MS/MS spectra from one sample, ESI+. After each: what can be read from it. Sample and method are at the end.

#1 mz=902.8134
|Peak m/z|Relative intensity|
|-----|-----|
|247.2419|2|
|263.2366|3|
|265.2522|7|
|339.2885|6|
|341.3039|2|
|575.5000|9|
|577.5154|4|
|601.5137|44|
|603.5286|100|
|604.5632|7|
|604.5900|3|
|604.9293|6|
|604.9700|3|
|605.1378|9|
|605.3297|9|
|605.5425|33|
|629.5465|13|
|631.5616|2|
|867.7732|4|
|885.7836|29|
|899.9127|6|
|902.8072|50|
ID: Composition C57H108NO6+; not identified further. This ion alone may not settle the call. RT = 639 s

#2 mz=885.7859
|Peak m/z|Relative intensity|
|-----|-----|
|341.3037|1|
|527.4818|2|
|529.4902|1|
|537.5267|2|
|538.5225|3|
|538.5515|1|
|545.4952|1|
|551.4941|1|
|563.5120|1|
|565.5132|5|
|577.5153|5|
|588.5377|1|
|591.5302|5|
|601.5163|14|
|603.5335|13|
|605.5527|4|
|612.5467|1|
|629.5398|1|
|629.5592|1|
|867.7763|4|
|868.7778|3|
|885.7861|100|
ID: Ion formula probably C57H105O6+. RT = 643 s.
Fragment ions: m/z 341.3037 C21H41O3+; m/z 527.4818 C36H63O2+; m/z 537.5267 C35H69O3+; m/z 545.4952 C36H65O3+; m/z 601.5163 C39H69O4+; m/z 603.5335 C39H71O4+; m/z 605.5527 C39H73O4+; m/z 867.7763 C57H103O5+ (loss of H2O); m/z 885.7861 C57H105O6+ precursor

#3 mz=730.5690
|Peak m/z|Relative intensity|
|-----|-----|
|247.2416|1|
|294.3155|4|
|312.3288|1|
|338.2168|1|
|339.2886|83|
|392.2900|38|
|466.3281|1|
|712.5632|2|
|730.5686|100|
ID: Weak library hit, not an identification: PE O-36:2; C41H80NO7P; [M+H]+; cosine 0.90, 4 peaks. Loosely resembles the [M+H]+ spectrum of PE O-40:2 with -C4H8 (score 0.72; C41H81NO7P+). Ranked ion formulas (unconfirmed): C41H81NO7P+ 0.64; C43H76N3O6+ 0.08. The first would be C41H80NO7P as [M+H]+. If C41H81NO7P+: main product ions: 339.2886 C21H39O3+, 294.3155 C20H40N+. RT = 648 s

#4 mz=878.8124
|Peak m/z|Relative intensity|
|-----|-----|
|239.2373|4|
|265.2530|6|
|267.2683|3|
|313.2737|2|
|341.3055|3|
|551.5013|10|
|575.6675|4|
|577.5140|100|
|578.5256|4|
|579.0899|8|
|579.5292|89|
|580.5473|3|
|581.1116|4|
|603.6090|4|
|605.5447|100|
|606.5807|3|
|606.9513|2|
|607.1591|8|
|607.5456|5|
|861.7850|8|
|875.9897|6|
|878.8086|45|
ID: Composition C55H108NO6+; not identified further. This scan alone may not settle the call. RT = 649 s

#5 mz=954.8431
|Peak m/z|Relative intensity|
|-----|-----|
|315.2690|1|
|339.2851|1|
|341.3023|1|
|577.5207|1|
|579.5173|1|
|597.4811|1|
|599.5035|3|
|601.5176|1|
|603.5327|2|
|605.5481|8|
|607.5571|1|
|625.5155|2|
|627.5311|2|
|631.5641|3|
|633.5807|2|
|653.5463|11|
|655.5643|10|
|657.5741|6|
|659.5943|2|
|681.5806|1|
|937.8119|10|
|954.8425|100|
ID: Composition C61H112NO6+; not identified further. (p = 0.99). RT = 650 s.
Fragment ions: m/z 315.2690 C22H35O+; m/z 577.5207 C37H69O4+; m/z 579.5173 C40H67O2+; m/z 599.5035 C39H67O4+; m/z 601.5176 C39H69O4+; m/z 603.5327 C39H71O4+; m/z 605.5481 C39H73O4+; m/z 625.5155 C41H69O4+; m/z 627.5311 C41H71O4+; m/z 631.5641 C41H75O4+; m/z 633.5807 C41H77O4+; m/z 655.5643 C43H75O4+; m/z 657.5741 C42H75NO4+•; m/z 659.5943 C43H79O4+; m/z 681.5806 C45H77O4+; m/z 954.8425 C61H112NO6+ precursor

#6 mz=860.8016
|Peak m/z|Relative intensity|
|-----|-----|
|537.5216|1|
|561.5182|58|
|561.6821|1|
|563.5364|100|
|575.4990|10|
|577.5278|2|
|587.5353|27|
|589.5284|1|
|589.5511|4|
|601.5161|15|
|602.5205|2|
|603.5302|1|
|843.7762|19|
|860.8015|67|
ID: Ion formula probably C55H106NO5+. This scan alone may not settle the call. RT = 650 s

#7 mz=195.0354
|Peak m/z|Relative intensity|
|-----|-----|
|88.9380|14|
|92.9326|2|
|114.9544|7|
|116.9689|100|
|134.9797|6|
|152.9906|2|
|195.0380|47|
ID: Reads as inorganic or metal-containing ion. (p = 0.80). RT = 658 s

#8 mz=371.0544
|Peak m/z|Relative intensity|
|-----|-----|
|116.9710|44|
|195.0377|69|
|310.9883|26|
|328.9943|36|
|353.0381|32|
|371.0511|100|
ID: Reads as metal adduct ion. This scan alone may not settle the call. (p = 0.74). RT = 658 s

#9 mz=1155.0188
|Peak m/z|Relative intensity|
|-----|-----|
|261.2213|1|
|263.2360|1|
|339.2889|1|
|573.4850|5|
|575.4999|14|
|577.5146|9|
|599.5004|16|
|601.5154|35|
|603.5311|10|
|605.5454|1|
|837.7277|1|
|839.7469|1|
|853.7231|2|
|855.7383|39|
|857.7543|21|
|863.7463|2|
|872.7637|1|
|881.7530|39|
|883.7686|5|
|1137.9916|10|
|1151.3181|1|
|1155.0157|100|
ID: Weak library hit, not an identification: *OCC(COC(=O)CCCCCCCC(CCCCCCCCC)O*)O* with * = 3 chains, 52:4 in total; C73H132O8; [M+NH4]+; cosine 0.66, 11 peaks. RT = 675 s

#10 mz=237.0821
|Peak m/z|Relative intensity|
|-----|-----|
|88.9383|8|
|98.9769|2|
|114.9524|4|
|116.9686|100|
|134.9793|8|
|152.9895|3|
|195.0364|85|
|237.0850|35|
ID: Likely calcium adduct ion: CaC8H21O3S+. (p = 0.93). RT = 678 s

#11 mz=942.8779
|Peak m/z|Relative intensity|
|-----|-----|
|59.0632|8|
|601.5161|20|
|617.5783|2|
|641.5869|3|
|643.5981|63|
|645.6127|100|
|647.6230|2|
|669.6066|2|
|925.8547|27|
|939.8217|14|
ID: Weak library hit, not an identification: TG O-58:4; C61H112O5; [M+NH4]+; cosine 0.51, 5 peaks. Losses from the precursor: NH3 to 925.8547. RT = 682 s

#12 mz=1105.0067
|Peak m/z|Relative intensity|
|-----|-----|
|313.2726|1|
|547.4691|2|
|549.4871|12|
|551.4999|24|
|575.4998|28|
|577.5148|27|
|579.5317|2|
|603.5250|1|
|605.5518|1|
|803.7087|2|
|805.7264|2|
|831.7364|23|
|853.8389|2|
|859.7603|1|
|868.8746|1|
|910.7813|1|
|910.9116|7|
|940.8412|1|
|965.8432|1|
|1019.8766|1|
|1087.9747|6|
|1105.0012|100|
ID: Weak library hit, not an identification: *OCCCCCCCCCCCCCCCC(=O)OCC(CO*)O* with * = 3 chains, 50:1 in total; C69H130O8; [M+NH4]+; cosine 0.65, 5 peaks. RT = 684 s

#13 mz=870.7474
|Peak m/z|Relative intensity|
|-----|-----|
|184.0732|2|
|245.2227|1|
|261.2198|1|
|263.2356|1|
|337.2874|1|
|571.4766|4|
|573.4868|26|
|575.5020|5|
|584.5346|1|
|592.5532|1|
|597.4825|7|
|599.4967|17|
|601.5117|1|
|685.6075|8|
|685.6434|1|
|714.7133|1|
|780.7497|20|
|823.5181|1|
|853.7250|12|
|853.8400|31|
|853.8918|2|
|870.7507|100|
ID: Composition C55H100NO6+; not identified further. RT = 686 s

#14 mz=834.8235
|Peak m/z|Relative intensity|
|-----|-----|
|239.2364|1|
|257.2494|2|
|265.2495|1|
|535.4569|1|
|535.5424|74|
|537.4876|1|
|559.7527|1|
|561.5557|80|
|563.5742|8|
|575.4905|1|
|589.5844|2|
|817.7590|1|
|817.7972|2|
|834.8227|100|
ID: Ion formula probably C54H108NO4+. (p = 0.63). RT = 689 s.
Fragment ions: m/z 535.5424 C36H71O2+; m/z 563.5742 C38H75O2+; m/z 834.8227 C54H108NO4+ precursor

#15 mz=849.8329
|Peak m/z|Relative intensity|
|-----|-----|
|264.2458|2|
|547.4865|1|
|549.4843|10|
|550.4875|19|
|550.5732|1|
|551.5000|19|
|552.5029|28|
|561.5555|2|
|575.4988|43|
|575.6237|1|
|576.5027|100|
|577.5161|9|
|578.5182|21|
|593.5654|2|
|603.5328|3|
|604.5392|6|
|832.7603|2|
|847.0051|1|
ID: Ion formula probably C54H109N2O4+. This ion alone may not settle the call. RT = 689 s

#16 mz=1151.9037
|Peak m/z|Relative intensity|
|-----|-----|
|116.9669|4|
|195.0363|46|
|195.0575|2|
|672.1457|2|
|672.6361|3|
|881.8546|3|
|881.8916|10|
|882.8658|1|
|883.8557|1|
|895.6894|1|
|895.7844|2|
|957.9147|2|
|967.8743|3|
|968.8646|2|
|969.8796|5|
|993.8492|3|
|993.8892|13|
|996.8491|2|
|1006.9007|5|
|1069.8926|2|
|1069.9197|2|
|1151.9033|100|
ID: A weak lead: PC 62:10, C70H120NO8P, [M+NH4]+. (p = 0.59). RT = 696 s.
Fragment ions: m/z 996.8491 C63H115NO5P+; m/z 1151.9033 C70H124N2O8P+ precursor

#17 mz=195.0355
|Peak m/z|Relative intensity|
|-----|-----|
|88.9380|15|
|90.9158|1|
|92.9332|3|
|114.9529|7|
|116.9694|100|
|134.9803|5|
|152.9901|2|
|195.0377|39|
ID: Reads as inorganic or metal-containing ion. (p = 0.80). RT = 696 s

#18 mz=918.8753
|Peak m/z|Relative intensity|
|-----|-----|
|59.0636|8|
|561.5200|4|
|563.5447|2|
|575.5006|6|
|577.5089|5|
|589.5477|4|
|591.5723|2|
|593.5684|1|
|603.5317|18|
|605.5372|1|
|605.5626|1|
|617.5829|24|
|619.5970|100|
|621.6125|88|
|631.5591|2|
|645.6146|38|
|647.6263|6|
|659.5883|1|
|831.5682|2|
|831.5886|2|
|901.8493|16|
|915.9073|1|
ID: Ion formula probably C59H116NO5+. This scan alone may not settle the call. RT = 697 s

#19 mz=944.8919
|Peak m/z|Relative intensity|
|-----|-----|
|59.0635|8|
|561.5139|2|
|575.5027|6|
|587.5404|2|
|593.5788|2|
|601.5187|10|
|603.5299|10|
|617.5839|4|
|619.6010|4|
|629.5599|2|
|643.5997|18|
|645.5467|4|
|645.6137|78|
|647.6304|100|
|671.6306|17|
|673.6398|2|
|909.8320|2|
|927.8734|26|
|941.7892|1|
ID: Ion formula probably C61H118NO5+. RT = 697 s.
Fragment ions: m/z 575.5027 C37H67O4+; m/z 617.5839 C41H77O3+; m/z 643.5997 C43H79O3+; m/z 647.6304 C43H83O3+; m/z 671.6306 C45H83O3+; m/z 927.8734 C61H115O5+ (loss of NH3)

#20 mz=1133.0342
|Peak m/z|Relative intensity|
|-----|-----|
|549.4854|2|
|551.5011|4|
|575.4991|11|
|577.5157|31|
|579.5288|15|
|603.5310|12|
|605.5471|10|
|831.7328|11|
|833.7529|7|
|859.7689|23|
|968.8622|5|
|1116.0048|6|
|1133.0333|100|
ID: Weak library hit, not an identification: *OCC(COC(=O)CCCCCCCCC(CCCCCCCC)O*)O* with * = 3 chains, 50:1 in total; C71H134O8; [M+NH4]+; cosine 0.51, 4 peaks. RT = 698 s

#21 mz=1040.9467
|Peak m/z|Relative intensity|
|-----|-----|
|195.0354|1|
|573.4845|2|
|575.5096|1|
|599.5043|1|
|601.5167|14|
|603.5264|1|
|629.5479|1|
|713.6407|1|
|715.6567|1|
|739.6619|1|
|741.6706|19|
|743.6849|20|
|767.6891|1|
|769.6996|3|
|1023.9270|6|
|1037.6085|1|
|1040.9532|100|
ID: Ion formula probably C67H126NO6+. RT = 705 s

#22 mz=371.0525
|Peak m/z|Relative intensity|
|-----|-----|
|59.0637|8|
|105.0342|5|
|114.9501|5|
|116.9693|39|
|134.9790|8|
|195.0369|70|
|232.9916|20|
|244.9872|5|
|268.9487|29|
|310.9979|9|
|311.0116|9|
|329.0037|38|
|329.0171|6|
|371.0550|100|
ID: Reads as metal adduct ion. (p = 0.78). RT = 706 s

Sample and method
Organism: Mus musculus
Health: diabetic
Method: positive ion mode
Material: Sciatic Nerve
Genotype: db/db diabetic
Project: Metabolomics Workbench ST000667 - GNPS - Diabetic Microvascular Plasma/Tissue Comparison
